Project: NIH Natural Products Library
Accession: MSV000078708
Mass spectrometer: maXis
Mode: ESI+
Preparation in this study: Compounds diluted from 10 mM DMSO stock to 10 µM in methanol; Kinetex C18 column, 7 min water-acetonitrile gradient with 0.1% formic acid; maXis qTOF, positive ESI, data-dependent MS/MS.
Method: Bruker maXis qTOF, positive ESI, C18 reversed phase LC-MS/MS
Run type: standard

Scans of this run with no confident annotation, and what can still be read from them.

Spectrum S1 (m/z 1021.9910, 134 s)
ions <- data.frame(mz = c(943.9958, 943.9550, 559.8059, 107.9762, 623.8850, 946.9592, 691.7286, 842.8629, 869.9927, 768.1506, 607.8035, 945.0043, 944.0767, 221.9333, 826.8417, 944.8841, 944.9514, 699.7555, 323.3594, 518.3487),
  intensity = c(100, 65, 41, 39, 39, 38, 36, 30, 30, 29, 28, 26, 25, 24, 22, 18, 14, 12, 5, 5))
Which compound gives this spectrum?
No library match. No confident formula. Precursor loses C2H5NO2 to 946.9592, C6H6 to 943.9550.

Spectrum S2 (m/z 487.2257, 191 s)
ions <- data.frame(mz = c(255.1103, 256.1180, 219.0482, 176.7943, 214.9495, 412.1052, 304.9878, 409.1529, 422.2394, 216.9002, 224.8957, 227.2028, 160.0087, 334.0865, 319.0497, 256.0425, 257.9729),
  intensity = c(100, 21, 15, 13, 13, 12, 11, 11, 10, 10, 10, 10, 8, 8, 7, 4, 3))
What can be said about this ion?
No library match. Candidate ion formulas, none certain: C20H36N2NaO10+ (65% of fragment height).

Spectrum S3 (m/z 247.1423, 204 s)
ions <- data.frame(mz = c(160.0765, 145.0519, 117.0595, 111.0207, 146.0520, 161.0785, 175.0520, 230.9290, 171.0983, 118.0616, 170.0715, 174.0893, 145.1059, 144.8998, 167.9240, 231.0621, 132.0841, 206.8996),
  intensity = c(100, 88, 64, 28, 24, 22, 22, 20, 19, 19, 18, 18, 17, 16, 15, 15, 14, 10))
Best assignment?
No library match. Candidate ion formulas, none certain: C14H19N2O2+ (45% of fragment height).

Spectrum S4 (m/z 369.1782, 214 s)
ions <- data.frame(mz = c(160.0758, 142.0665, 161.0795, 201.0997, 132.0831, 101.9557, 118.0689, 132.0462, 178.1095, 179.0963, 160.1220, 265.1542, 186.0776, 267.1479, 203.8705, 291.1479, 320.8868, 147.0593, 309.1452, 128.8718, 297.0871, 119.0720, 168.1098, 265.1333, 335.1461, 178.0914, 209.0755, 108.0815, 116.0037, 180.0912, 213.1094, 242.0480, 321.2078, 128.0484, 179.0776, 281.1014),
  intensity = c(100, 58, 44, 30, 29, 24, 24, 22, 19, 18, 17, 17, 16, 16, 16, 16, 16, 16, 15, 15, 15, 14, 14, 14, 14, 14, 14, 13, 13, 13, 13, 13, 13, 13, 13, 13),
  ion = c("C10H10NO+", "C10H8N+", NA, NA, NA, NA, NA, "C8H6NO+", "C7H16NO4+", NA, NA, "C14H21N2O3+", "C8H12NO4+", "C17H19N2O+", NA, "C19H19N2O+ loss of C2H6O3", NA, NA, NA, NA, "C16H13N2O4+ loss of C5H12", "C5H11O3+", NA, "C17H17N2O+", NA, NA, NA, "C7H10N+", NA, NA, NA, "C13H8NO4+", NA, "C9H6N+", NA, NA))
Annotation?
[M+H]+ of C21H24N2O4; probably Mitraphylline, COC(=O)C1=COC(C)C2CN3CCC4(C(=O)Nc5ccccc54)C3CC12 or a near isomer.
Candidates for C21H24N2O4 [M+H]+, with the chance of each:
  Mitraphylline, COC(=O)C1=COC(C)C2CN3CCC4(C(=O)Nc5ccccc54)C3CC12 0.36
  18,19-dehydrocorynoxinic acid B, C=CC1CN2CCC3(C(=O)Nc4ccccc43)C2CC1C(=COC)C(=O)O 0.24
  COC(=O)C1=COC(C)C2CN3CCC4(Nc5ccccc5C4=O)C3CC12 0.09
  other 0.31

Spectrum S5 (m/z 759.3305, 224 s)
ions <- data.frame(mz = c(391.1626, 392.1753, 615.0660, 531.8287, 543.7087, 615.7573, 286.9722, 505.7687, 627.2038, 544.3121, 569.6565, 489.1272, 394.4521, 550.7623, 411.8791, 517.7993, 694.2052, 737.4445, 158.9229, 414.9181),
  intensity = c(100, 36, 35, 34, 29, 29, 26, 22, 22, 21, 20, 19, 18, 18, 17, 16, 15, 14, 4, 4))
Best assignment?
Best ion formula, uncertain: C42H48N4NaO8+. Another ion of the same compound would help confirm this. Much of the strong signal is not assigned to this ion.

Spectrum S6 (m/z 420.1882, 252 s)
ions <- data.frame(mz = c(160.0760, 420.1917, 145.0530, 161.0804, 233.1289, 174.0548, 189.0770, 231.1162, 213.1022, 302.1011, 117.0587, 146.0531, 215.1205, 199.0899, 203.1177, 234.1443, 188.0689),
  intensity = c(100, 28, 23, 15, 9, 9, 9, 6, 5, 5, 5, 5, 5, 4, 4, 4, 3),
  ion = c("C10H10NO+", "C24H26N3O4+ (precursor)", NA, NA, "C13H17N2O2+", "C10H8NO2+", NA, NA, "C13H13N2O+", NA, NA, NA, "C13H15N2O+", NA, "C12H15N2O+", NA, NA))
Identity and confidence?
Best ion formula, uncertain: C24H26N3O4+.

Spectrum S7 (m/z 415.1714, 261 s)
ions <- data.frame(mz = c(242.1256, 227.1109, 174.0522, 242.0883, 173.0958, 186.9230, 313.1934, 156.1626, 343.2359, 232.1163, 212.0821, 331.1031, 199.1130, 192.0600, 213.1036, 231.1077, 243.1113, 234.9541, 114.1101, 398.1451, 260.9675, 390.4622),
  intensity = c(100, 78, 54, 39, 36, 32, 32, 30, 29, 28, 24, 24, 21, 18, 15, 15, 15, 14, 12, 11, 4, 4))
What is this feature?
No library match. Candidate ion formulas, none certain: C19H31N2O4S2+ (83% of fragment height). Precursor loses NH3 to 398.1451.

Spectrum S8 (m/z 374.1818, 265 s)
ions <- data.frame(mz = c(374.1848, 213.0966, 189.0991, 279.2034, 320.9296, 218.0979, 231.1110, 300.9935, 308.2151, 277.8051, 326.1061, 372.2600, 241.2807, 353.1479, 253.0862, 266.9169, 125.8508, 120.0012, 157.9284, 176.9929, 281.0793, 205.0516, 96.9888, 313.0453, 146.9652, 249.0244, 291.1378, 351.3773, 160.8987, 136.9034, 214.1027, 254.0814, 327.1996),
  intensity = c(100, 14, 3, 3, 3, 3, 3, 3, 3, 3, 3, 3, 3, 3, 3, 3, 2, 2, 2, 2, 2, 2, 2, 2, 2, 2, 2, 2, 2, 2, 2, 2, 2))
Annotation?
Best ion formula, uncertain: C21H25N3NaO2+. Another ion of the same compound would help confirm this.

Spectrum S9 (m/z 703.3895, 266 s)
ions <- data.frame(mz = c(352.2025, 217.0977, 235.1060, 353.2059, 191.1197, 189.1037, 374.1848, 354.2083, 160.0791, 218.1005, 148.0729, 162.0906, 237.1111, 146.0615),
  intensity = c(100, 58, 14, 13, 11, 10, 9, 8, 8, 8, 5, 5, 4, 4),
  ion = c(NA, "C12H13N2O2+", "C12H15N2O3+", NA, "C11H15N2O+", "C11H13N2O+", NA, NA, NA, NA, "C4H10N3O3+", NA, NA, "C9H8NO+"))
Best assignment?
Best ion formula, uncertain: C42H51N6O4+. Another ion of the same compound would help confirm this.

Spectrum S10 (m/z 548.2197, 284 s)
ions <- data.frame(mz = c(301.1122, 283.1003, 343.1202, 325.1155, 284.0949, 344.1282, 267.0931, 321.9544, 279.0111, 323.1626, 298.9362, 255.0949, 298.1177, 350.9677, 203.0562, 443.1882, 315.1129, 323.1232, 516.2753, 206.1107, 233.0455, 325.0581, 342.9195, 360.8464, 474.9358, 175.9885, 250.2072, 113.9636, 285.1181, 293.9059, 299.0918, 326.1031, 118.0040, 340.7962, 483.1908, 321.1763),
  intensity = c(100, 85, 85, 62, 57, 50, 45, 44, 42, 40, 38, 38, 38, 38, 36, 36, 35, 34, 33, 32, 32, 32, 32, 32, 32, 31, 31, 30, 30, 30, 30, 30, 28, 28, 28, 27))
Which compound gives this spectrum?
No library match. No confident formula.

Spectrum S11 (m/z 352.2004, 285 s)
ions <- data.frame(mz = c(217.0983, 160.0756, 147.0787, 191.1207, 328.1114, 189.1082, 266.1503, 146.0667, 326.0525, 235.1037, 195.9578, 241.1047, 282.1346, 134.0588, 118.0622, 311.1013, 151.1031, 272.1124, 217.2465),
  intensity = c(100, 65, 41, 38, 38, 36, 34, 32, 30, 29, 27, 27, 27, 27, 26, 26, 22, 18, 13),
  ion = c("C12H13N2O2+ from *C(=O)N1CC2CC(C1)c1cccc(=O)n1C2", "C10H10NO+", NA, "C11H15N2O+ from *N1CC2CC(C1)c1cccc(=O)n1C2", NA, NA, NA, NA, NA, NA, NA, "C19H13+", NA, "C8H8NO+", "C3H8N3O2+", NA, NA, NA, NA))
Which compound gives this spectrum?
Likely CC(C)c1ccc(NC(=O)N2CC3CC(C2)c2cccc(=O)n2C3)cc1 (C21H25N3O2, [M+H]+).
Candidates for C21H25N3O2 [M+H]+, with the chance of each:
  CC(C)c1ccc(NC(=O)N2CC3CC(C2)c2cccc(=O)n2C3)cc1 0.71
  other 0.29

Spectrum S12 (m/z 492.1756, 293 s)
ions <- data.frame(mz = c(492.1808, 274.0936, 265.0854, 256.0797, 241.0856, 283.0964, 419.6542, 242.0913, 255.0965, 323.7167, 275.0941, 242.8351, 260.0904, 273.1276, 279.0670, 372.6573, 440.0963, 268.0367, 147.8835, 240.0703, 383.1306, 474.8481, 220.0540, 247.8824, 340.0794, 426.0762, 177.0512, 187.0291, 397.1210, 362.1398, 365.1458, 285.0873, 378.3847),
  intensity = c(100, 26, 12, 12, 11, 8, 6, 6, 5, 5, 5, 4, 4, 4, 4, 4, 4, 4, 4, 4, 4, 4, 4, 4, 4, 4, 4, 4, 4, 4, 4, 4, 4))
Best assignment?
The ion is C29H27NNaO5+. Another ion of the same compound would help confirm this.

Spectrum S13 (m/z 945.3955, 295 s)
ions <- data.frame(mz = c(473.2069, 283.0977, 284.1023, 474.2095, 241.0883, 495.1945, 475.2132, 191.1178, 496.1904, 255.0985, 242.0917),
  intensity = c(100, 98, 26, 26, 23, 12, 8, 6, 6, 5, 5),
  ion = c(NA, NA, NA, NA, "C15H13O3+", NA, NA, "C11H15N2O+", NA, "C11H15N2O5+", NA))
Best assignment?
Best ion formula, uncertain: C56H57N4O10+. Another ion of the same compound would help confirm this.

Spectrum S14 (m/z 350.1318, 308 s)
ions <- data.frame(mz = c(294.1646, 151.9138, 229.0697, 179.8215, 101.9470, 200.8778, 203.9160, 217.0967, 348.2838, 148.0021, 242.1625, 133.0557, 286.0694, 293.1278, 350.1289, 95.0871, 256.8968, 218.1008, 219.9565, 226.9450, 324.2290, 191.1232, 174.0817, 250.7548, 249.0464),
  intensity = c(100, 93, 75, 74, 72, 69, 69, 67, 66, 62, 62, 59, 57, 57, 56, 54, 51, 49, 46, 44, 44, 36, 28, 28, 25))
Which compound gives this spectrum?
Best ion formula, uncertain: C19H21NNaO4+. Another ion of the same compound would help confirm this. Much of the strong signal is not assigned to this ion.

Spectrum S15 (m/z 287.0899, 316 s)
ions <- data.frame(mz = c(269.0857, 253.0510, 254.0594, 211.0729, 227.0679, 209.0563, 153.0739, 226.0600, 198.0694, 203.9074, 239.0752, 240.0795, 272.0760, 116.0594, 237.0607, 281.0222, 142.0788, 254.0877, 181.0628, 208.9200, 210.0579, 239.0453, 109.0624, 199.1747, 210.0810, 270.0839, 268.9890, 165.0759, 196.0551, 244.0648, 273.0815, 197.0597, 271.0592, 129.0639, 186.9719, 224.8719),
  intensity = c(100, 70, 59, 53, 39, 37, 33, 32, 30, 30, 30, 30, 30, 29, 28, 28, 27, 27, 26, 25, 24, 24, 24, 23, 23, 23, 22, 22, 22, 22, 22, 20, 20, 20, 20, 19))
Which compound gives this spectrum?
Best ion formula, uncertain: C16H15O5+. Much of the strong signal is not assigned to this ion.

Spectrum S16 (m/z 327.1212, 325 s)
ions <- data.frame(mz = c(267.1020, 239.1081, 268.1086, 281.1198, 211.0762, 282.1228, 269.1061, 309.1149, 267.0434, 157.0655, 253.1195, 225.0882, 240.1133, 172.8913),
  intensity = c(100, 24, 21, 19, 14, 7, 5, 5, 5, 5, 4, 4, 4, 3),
  ion = c("C17H15O3+ loss of C2H4O2", "C16H15O2+ loss of C3H4O3", NA, "C18H17O3+ loss of CH2O2", "C14H11O2+", NA, NA, "C19H17O4+ loss of H2O", NA, "C11H9O+", NA, NA, NA, NA))
Identity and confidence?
Ion C19H19O5+, likely [M+H]+ of C19H18O5; structure open.
Candidates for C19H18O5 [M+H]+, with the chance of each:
  Cc1c(CCC(=O)O)c(=O)oc2cc3oc4c(c3cc12)CCCC4 0.52
  Cc1cc(=O)oc2c1cc(CCC(=O)O)c1oc3c(c12)CCCC3 (in silico) 0.03
  other 0.45
